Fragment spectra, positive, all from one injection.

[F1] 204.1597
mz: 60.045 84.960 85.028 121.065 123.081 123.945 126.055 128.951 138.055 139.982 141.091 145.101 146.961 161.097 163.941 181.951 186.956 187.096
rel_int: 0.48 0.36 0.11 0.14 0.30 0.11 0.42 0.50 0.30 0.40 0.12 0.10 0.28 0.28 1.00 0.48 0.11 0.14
Ion formula probably C10H22NO3+. Some main peaks are unassigned, so the spectrum may be mixed. RT = 1.2 min

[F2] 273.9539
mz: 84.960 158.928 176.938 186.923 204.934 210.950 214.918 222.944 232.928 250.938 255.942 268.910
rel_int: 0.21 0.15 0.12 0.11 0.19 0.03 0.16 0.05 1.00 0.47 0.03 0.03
Reads as inorganic or metal-containing ion. Confidence 0.80. RT = 1.2 min

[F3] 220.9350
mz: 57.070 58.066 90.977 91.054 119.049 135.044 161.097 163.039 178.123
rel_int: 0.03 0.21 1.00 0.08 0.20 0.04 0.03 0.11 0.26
Reads as inorganic or metal-containing ion. A better scan would help confirm this. Confidence 0.78. RT = 1.2 min

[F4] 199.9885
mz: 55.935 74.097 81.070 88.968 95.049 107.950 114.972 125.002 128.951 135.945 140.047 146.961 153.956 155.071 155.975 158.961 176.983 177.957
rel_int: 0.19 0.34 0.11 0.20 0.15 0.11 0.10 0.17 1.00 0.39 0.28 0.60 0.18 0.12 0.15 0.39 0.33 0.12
Reads as inorganic or metal-containing ion. Confidence 0.80. RT = 1.2 min

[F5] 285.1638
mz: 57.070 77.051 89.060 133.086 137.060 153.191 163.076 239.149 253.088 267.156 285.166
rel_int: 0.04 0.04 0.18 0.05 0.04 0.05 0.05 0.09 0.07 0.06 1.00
Fragments with one fitting formula: 137.060 C8H9O2+, 89.060 C4H9O2+, 57.070 C4H9+. Often a marker: 89.060 (polyethylene glycol unit); isomers are possible. RT = 1.2 min

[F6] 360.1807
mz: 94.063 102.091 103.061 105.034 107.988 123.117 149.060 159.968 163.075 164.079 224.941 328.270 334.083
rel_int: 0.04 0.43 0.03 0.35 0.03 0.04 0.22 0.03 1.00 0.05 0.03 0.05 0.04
Ion formula probably C20H26NO5+. Confidence 0.62. RT = 1.3 min.
Assigned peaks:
  163.075 C10H11O2+
  149.060 C9H9O2+
  123.117 C9H15+
  105.034 C7H5O+

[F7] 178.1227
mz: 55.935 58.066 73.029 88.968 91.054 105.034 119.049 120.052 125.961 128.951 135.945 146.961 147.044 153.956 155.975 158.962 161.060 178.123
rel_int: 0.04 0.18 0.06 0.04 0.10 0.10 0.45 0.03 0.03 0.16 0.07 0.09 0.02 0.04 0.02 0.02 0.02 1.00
[M]+ of C11H16NO, probably trimethyl(phenacyl)azanium, C[N+](C)(C)CC(=O)c1ccccc1. Confidence 0.76. RT = 1.3 min.
Assigned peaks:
  178.123 C11H16NO+ (precursor)
  119.049 C8H7O+ (*CC(=O)c1ccccc1)
  105.034 C7H5O+ benzoyl
  91.054 C7H7+
  58.066 C3H8N+ dimethyliminium
Candidates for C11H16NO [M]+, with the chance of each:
  trimethyl(phenacyl)azanium, C[N+](C)(C)CC(=O)c1ccccc1, p=76%
  not listed, p=24%

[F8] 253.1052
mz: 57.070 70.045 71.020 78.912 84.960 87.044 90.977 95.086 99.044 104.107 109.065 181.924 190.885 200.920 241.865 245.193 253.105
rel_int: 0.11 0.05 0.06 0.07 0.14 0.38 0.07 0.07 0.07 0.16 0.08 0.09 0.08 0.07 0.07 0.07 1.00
Fragments with one fitting formula: 109.065 C7H9O+, 104.107 C5H14NO+, 99.044 C5H7O2+, 95.086 C7H11+, 87.044 C4H7O2+, 57.070 C4H9+. Often a marker: 104.107 (choline); isomers are possible. RT = 1.3 min

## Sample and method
MS platform: Q Exactive
Run type: blank
Method: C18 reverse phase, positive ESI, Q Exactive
Keywords: SEED, untargeted metabolomics, fecal
Repository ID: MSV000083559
